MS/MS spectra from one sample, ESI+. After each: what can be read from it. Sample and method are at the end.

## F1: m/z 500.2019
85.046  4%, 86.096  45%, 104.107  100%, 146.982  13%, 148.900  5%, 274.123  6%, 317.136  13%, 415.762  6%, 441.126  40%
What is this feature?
Fragments with one fitting formula: 104.107 C5H14NO+, 86.096 C5H12N+. No confident formula. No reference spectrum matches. Elutes at 2.8 min.

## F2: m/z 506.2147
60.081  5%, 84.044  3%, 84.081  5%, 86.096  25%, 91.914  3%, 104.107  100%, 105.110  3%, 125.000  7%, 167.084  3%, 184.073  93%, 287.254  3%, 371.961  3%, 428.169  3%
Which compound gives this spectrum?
Fragments with one fitting formula: 104.107 C5H14NO+, 86.096 C5H12N+, 84.081 C5H10N+. Candidate ion formulas, none certain: C22H37NO10P+, score 0.36. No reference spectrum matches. Elutes at 2.8 min.

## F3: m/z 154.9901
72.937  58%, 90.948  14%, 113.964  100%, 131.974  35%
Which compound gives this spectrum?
Reads as inorganic or metal-containing ion. Confidence 0.80. Elutes at 2.8 min.

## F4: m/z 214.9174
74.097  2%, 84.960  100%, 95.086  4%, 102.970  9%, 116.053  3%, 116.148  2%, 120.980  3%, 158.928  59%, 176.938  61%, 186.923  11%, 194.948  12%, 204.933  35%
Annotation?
Reads as inorganic or metal-containing ion. Confidence 0.80. Elutes at 2.8 min.

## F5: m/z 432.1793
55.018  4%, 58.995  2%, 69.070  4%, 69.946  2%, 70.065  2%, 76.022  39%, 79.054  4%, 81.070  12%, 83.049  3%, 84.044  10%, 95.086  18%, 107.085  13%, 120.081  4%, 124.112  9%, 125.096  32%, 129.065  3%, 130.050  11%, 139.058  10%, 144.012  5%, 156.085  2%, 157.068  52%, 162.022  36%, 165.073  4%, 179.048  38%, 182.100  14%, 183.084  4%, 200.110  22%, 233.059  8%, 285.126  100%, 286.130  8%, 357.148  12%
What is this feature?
Neutral losses: C2H5NO2 to 357.148. Fragment formulas: 285.126 C13H21N2O3S+, 157.068 C8H13OS+, 76.022 C2H6NS+. Ion C18H30N3O7S+, likely [M+H]+ of C18H29N3O7S; structure open. Confidence 0.88. Elutes at 2.9 min.

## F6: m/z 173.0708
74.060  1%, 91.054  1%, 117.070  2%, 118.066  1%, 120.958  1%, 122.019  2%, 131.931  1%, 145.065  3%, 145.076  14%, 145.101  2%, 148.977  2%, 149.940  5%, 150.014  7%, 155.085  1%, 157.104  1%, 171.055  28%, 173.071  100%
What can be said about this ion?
Neutral losses: CO to 145.076. Fragments: 145.076 C9H9N2+, 117.070 C9H9+. Ion formula C10H9N2O+; adduct and structure open. Elutes at 3.0 min.

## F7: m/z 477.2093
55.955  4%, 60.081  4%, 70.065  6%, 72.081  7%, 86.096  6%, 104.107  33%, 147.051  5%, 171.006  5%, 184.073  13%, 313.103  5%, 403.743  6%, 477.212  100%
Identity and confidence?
Fragments with one fitting formula: 104.107 C5H14NO+, 86.096 C5H12N+, 72.081 C4H10N+. No confident formula. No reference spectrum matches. Elutes at 3.0 min.

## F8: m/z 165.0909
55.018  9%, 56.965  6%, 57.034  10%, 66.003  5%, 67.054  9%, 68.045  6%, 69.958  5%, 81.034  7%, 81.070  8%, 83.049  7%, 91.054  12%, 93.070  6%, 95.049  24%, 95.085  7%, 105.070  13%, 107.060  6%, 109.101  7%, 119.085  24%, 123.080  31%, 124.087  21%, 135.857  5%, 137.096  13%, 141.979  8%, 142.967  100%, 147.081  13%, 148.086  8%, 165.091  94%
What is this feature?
Neutral losses: H2O to 147.081, C2H2O to 123.080, CH2O2 to 119.085, C2H4O2 to 105.070. Fragment formulas: 123.080 C8H11O+, 119.085 C9H11+, 95.049 C6H7O+. Ion formula C10H13O2+; adduct and structure open. Confidence 1.00. Elutes at 3.0 min.

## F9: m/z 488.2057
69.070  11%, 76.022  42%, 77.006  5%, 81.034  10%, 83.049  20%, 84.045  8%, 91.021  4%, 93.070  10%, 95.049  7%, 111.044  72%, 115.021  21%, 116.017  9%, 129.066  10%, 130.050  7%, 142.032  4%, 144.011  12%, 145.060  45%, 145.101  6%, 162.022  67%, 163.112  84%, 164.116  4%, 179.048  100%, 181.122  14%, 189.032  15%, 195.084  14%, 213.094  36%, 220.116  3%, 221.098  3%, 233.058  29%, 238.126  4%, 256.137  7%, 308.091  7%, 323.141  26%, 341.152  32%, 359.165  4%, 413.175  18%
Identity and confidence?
Neutral losses: C2H5NO2 to 413.175. Peaks explained: 163.112 C11H15O+, 162.022 C5H8NO3S+, 111.044 C6H7O2+. Ion formula probably C21H34N3O8S+. Confidence 0.58. Elutes at 3.0 min.

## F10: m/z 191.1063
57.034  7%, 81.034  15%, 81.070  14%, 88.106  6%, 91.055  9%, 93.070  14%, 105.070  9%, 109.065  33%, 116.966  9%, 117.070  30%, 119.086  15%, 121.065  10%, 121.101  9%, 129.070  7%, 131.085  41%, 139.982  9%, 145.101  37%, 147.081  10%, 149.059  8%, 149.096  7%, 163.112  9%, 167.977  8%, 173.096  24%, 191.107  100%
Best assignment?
Neutral losses: H2O to 173.096, CO to 163.112, CH2O2 to 145.101, C2H4O2 to 131.085. Ion formula C12H15O2+; adduct and structure open. This scan alone may not settle the call. Confidence 0.98. Elutes at 3.1 min.

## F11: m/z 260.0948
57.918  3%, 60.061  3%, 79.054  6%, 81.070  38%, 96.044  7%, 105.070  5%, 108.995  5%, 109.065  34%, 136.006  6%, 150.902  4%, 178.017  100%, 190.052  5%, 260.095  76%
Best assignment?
Fragments with one fitting formula: 109.065 C7H9O+, 96.044 C5H6NO+, 81.070 C6H9+. Candidate ion formulas, none certain: C11H18NO4S+, score 0.81. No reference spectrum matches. Elutes at 3.1 min.

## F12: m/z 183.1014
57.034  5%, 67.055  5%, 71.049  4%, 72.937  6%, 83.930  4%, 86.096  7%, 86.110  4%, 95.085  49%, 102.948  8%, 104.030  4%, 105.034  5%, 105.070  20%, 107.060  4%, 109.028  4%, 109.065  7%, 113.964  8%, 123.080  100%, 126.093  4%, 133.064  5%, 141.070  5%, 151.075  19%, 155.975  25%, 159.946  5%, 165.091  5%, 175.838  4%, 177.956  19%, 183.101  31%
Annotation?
Neutral losses: CH4O to 151.075, C2H4O2 to 123.080. Ion C10H15O3+, likely [M+H]+ of C10H14O3; structure open. Confidence 0.76. Elutes at 3.1 min.
Candidates for C10H14O3 [M+H]+, with the chance of each: methyl 5,5-dimethyl-2-oxocyclohex-3-ene-1-carboxylate, COC(=O)C1CC(C)(C)C=CC1=O (0.16); methyl 2,6-dimethyl-4-oxocyclohex-2-ene-1-carboxylate, COC(=O)C1C(C)=CC(=O)CC1C (0.15); methyl 5-oxo-1,2,3,4,6,6a-hexahydropentalene-3a-carboxylate, COC(=O)C12CCCC1CC(=O)C2 (0.05); other (0.64)

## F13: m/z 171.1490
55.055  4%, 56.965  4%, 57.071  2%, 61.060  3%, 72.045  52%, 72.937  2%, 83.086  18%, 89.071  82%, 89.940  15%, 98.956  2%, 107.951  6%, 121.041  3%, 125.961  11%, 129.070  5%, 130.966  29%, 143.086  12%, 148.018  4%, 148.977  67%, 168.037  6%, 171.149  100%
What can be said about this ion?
[M+H]+ of C9H18N2O; best candidate, uncertain: 3-Cyclohexyl-1,1-dimethylurea, CN(C)C(=O)NC1CCCCC1. Confidence 0.59. Elutes at 3.2 min.
Candidates for C9H18N2O [M+H]+, with the chance of each: 3-Cyclohexyl-1,1-dimethylurea, CN(C)C(=O)NC1CCCCC1 (0.59); other (0.41)

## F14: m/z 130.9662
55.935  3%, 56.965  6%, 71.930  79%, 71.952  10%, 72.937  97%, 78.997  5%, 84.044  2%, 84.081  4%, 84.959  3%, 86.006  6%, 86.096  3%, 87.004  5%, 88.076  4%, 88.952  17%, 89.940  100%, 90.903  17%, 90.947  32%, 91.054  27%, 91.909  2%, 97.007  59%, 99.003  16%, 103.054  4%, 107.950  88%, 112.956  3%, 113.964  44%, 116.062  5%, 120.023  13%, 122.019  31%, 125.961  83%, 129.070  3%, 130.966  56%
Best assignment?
Likely iron adduct ion: FeC2H5NO2+. Confidence 0.97. Elutes at 3.2 min.

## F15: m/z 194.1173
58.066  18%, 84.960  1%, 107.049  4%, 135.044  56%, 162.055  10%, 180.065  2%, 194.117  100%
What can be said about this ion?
Neutral losses: C3H9N to 135.044. [M]+ of C11H16NO2; best candidate, uncertain: (4-carboxyphenyl)methyl-trimethylazanium, C[N+](C)(C)Cc1ccc(C(=O)O)cc1. Confidence 0.57. Elutes at 3.3 min.
Candidates for C11H16NO2 [M]+, with the chance of each: (4-carboxyphenyl)methyl-trimethylazanium, C[N+](C)(C)Cc1ccc(C(=O)O)cc1 (0.57); (3-carboxyphenyl)methyl-trimethylazanium, C[N+](C)(C)Cc1cccc(C(=O)O)c1 (0.06); other (0.37)

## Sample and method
Sample origin: Mus musculus
Instrument: Q Exactive
Preparation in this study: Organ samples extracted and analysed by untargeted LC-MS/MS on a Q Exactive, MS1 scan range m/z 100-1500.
Material: heart
Sex: female
Data set: ABX 3D Mouse Plates 22-28
